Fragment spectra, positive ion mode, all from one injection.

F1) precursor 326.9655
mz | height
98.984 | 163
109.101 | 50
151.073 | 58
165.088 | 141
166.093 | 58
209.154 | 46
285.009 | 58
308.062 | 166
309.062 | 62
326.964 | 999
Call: Fragments with one fitting formula: 109.101 C8H13+. Formula: undetermined. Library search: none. Retention 7.6 min.

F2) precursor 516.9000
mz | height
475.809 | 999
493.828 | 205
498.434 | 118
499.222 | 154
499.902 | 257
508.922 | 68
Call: Likely inorganic or metal-containing ion. A better scan would help confirm this. Retention 6.5 min.

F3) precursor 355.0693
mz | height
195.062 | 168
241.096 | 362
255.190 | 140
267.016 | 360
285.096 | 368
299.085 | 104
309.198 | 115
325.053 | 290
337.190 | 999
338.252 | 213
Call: Likely siloxane background ion. A better scan would help confirm this. Retention 7.4 min.

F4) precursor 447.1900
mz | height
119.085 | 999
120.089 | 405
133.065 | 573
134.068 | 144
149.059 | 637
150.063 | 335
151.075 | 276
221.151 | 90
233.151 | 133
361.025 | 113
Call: Formula candidates: C26H27N2O5+ 0.55. The first would be C26H26N2O5 as [M+H]+. Assuming C26H27N2O5+: fragments: 151.075 C9H11O2+, 149.059 C9H9O2+, 133.065 C9H9O+, 119.085 C9H11+. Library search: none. Retention 7.5 min.

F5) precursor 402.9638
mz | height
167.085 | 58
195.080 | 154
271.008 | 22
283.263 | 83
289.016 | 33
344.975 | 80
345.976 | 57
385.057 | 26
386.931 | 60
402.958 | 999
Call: Likely inorganic or metal-containing ion. A better scan would help confirm this. Retention 6.4 min.

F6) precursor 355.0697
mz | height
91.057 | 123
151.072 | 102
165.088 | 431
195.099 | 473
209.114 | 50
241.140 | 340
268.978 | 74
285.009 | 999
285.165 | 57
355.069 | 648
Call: Likely siloxane background ion. Retention 6.4 min.

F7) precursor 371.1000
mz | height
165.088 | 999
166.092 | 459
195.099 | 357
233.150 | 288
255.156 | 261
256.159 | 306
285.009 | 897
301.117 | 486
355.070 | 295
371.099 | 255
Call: Formula: undetermined. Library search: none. Retention 7.0 min.

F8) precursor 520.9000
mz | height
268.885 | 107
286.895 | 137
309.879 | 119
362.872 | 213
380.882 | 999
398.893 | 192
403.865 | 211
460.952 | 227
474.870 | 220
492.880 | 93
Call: Likely inorganic or metal-containing ion. Retention 6.9 min.

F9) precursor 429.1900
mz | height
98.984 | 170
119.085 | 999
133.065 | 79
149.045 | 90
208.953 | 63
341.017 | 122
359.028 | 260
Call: Likely metal adduct ion. Retention 7.1 min.

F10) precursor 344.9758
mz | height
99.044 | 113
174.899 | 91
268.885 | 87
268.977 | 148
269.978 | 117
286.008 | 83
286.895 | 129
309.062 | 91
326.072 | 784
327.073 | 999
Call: Fragments with one fitting formula: 99.044 C5H7O2+. Formula: undetermined. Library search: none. Retention 7.2 min.

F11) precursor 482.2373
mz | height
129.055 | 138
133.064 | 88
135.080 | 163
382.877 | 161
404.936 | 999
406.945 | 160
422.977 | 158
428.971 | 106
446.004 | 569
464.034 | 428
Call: Fragments with one fitting formula: 135.080 C9H11O+, 129.055 C6H9O3+. Formula: undetermined. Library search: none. Retention 7.1 min.

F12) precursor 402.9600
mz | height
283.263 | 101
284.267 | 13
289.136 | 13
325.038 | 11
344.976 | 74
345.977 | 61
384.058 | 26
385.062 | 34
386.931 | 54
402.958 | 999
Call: Likely inorganic or metal-containing ion. A better scan would help confirm this. Retention 7.4 min.

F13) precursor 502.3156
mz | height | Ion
119.085 | 891 | C9H11+
121.028 | 896 | C7H5O2+
133.064 | 999 | C9H9O+
133.087 | 259 | 
134.069 | 291 | 
158.963 | 742 | 
251.163 | 246 | 
409.103 | 340 | 
475.094 | 426 | 
485.124 | 237 | 
Call: Ion formula probably C29H44NO6+. Retention 7.3 min.

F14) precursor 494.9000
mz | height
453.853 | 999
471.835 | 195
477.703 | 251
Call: Likely inorganic or metal-containing ion. Retention 6.5 min.

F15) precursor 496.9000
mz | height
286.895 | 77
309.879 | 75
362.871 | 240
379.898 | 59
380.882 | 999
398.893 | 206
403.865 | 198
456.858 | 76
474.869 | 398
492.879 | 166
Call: Likely inorganic or metal-containing ion. Retention 6.6 min.

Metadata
Organism: Homo sapiens
Instrument: LTQ Orbitrap Velos
Preparation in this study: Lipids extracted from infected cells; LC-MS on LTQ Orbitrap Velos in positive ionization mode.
Time: 60 h post-infection
Method: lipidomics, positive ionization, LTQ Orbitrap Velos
Treatment: icSARS-CoV infection
Strain: 2B4
Dose: MOI 5
Material: cells
Title: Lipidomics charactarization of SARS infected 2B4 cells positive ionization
Keywords: proteomics
Repository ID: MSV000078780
